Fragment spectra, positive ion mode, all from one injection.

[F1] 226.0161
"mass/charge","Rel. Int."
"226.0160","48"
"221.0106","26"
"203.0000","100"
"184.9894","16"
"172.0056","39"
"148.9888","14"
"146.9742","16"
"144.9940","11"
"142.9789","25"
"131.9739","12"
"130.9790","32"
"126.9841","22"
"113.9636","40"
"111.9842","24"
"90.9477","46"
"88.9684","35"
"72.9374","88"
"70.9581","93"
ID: Reads as inorganic or metal-containing ion. Estimated probability 0.80. RT 0.7 min.

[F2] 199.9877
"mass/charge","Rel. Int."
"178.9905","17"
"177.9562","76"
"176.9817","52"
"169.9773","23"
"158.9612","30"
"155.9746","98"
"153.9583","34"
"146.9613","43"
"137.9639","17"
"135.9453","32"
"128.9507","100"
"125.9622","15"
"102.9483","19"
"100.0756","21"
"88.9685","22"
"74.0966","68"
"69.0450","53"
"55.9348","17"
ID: Reads as inorganic or metal-containing ion. Estimated probability 0.80. RT 0.7 min.

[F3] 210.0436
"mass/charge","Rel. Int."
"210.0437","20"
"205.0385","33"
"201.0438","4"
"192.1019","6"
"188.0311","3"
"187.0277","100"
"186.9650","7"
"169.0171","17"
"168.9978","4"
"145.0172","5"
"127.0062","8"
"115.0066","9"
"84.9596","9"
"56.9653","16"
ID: Reads as calcium adduct ion (CaC8H12NO3+). Estimated probability 0.70. RT 0.7 min.

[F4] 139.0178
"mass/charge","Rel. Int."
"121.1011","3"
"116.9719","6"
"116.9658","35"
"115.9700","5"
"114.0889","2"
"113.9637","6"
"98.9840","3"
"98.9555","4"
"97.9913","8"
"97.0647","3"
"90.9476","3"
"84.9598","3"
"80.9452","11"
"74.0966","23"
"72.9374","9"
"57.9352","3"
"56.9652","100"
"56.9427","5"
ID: Reads as inorganic or metal-containing ion. Estimated probability 0.80. RT 0.7 min.

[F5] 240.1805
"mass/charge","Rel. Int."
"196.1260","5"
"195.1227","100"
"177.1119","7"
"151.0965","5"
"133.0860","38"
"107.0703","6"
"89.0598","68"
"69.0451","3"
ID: [M+NH4]+ of C10H22O5, probably 3,6,9,12-Tetraoxatetradecan-1-ol, CCOCCOCCOCCOCCO. Estimated probability 0.73. RT 0.5 min.
Ranked candidates for C10H22O5 [M+NH4]+: 3,6,9,12-Tetraoxatetradecan-1-ol, CCOCCOCCOCCOCCO, p=0.73; something else, p=0.27
Peak assignments: 89.0598 = C4H9O2+; 107.0703 = C4H11O3+; 151.0965 = C6H15O4+; 177.1119 = C8H17O4+; 195.1227 = C8H19O5+

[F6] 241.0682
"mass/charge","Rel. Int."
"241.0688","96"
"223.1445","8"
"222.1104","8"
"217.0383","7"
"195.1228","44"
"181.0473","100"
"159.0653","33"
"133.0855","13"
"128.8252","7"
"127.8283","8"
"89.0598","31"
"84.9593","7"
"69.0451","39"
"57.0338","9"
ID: [M+Na]+ of C9H14O6; best candidate, uncertain: triacetin, CC(=O)OCC(COC(C)=O)OC(C)=O. Estimated probability 0.65. RT 0.6 min.
Ranked candidates for C9H14O6 [M+Na]+: triacetin, CC(=O)OCC(COC(C)=O)OC(C)=O, p=0.65; 1,1-diacetyloxypropan-2-yl acetate, CC(=O)OC(C)C(OC(C)=O)OC(C)=O, p=0.06; something else, p=0.29
Peak assignments: 57.0338 = C3H5O+; 89.0598 = C4H9O2+; 133.0855 = C6H13O3+; 159.0653 = C7H11O4+; 181.0473 = C7H10NaO4+; 241.0688 = precursor

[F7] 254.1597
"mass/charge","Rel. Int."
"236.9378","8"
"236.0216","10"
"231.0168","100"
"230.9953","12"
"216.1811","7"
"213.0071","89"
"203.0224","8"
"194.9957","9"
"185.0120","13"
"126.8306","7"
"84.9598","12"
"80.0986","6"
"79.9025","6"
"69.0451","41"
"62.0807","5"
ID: Tentative composition C11H20N5O2+. A better scan would help confirm this. Some main peaks are unassigned, so the spectrum may be mixed. RT 0.5 min.

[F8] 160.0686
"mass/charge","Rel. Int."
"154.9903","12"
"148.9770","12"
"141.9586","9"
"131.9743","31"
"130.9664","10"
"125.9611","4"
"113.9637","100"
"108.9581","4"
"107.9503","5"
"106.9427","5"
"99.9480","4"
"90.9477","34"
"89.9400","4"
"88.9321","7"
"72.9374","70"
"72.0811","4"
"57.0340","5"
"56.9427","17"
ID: Reads as inorganic or metal-containing ion. Estimated probability 0.80. RT 0.7 min.

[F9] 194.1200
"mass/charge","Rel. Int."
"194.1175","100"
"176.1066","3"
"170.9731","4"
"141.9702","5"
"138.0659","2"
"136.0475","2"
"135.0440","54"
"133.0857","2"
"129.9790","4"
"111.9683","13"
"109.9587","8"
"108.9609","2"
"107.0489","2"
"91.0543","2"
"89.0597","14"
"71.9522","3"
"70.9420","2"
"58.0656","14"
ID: Ion C11H16NO2+, likely [M+H]+ of C11H15NO2; structure open. Estimated probability 0.80. RT 0.6 min.
Ranked candidates for C11H15NO2 [M+H]+: Butyl 4-aminobenzoate, CCCCOC(=O)c1ccc(N)cc1, p=0.20; pentyl pyridine-4-carboxylate, CCCCCOC(=O)c1ccncc1, p=0.04; something else, p=0.76
Peak assignments: 58.0656 = C3H8N+; 91.0543 = C7H7+; 107.0489 = C7H7O+; 135.0440 = C8H7O2+; 176.1066 = C11H14NO+; 194.1175 = precursor

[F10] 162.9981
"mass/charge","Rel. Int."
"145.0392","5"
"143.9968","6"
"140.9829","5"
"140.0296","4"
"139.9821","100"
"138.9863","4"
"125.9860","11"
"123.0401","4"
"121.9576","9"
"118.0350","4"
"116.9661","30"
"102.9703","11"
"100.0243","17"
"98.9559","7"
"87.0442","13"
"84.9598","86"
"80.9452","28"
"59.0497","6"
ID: Reads as inorganic or metal-containing ion. A better scan would help confirm this. Estimated probability 0.78. RT 0.6 min.

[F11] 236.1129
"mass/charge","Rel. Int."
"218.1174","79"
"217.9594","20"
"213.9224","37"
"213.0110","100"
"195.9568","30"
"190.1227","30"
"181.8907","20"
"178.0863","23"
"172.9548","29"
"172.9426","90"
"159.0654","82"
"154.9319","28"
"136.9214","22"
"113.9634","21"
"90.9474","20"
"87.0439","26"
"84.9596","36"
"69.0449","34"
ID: Composition C9H18NO6+; not identified further. A better scan would help confirm this. Some main peaks are unassigned, so the spectrum may be mixed. RT 0.6 min.

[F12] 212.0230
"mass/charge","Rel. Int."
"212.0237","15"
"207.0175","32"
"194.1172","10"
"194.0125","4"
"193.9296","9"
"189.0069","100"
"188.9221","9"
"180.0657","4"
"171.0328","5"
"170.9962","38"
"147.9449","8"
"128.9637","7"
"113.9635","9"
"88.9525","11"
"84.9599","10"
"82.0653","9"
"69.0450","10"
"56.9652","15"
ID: Fragments with one fitting formula: 69.0450 C3H5N2+. RT 0.5 min.

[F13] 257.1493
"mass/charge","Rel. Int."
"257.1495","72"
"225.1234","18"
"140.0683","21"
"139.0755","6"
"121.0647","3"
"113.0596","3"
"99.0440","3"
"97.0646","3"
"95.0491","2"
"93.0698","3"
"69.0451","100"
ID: Formula candidates: C12H21N2O4+, score 0.78. If right, neutral C12H20N2O4, [M+H]+. If C12H21N2O4+: fragments: 225.1234 C11H17N2O3+, 139.0755 C8H11O2+, 69.0451 C3H5N2+. Mass differences fit CH4O to 225.1234. RT 0.5 min.

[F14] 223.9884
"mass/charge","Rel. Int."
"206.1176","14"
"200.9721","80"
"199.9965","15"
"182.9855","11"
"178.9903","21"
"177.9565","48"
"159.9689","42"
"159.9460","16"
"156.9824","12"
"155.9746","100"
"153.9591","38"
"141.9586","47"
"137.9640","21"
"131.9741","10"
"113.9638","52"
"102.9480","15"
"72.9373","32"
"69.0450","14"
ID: Reads as inorganic or metal-containing ion. Estimated probability 0.80. RT 0.6 min.

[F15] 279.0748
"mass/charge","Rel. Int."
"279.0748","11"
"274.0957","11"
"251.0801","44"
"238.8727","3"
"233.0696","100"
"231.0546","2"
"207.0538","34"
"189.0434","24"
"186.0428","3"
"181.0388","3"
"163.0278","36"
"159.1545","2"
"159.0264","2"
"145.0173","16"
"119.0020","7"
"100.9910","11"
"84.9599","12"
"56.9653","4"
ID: Reads as metal adduct ion. Estimated probability 0.60. RT 0.6 min.

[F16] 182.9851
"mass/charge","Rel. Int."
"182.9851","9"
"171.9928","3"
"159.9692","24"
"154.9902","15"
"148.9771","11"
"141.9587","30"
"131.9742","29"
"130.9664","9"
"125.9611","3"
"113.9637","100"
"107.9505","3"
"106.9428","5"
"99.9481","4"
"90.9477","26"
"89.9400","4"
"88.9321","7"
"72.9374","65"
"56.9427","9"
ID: Reads as inorganic or metal-containing ion. Estimated probability 0.80. RT 0.6 min.

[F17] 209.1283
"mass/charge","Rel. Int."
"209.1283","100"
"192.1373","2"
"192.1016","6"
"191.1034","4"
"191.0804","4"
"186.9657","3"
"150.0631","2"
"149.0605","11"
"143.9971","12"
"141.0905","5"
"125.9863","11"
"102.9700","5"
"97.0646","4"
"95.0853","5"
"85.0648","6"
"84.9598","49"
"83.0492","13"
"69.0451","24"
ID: Tentative composition C11H17N2O2+. RT 0.5 min.

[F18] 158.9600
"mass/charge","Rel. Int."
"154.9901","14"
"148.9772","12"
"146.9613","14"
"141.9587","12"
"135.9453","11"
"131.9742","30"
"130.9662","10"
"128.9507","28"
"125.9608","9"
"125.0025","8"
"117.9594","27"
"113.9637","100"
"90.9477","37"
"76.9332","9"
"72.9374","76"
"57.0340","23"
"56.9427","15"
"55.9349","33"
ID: Reads as inorganic or metal-containing ion. Estimated probability 0.80. RT 0.7 min.

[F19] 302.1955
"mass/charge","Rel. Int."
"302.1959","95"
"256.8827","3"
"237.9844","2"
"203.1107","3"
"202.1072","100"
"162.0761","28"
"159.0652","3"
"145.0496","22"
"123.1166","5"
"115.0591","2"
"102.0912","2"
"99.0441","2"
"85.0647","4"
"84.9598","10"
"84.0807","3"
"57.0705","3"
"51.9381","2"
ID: [M+H]+ of C15H27NO5, probably CC1(C)CC(O)CC(C)(C)N1CCOC(=O)CCC(=O)O. Estimated probability 0.73. RT 0.5 min.
Ranked candidates for C15H27NO5 [M+H]+: CC1(C)CC(O)CC(C)(C)N1CCOC(=O)CCC(=O)O, p=0.73; something else, p=0.27
Peak assignments: 123.1166 = C9H15+; 145.0496 = C6H9O4+; 162.0761 = C6H12NO4+; 202.1072 = C9H16NO4+; 302.1959 = precursor

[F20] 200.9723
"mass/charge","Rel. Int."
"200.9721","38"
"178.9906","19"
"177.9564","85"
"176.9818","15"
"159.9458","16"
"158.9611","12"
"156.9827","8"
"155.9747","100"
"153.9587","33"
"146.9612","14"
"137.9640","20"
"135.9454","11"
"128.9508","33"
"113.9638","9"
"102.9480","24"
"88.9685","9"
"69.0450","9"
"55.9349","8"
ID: Reads as inorganic or metal-containing ion. Estimated probability 0.80. RT 0.7 min.

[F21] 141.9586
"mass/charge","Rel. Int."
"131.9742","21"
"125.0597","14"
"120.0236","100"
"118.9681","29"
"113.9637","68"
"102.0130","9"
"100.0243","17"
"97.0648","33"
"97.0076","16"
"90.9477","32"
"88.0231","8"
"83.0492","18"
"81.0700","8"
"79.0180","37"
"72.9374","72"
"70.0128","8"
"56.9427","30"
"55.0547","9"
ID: Reads as iron adduct ion (FeC3H4NO2+). A better scan would help confirm this. Estimated probability 0.95. RT 0.5 min.

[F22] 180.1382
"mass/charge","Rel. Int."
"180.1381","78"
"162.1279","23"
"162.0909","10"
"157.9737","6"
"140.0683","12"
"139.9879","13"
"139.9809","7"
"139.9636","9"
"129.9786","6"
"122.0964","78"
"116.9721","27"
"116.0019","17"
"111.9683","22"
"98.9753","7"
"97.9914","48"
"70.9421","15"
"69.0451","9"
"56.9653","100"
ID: Tentative composition C11H18NO+. RT 0.6 min.

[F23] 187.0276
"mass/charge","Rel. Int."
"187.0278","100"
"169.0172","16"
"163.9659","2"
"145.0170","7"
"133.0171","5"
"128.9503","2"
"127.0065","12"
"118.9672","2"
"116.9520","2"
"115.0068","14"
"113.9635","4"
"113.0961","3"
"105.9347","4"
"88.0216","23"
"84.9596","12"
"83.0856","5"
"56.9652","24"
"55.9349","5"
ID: Reads as calcium adduct ion (CaC6H11O4+). Estimated probability 0.71. RT 0.7 min.

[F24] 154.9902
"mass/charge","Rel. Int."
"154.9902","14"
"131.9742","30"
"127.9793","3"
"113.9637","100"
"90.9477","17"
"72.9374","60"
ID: Reads as inorganic or metal-containing ion. Estimated probability 0.80. RT 0.5 min.

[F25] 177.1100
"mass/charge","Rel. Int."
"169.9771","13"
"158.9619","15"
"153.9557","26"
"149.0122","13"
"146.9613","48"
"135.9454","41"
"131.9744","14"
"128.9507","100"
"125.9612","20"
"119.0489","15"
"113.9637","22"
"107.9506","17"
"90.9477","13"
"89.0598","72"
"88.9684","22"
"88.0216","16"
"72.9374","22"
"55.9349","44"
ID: Tentative composition C8H17O4+. Some main peaks are unassigned, so the spectrum may be mixed. RT 0.6 min.

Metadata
Mass spectrometer: Q Exactive
This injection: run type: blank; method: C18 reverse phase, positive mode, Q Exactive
Title: ONR Primary - plasma
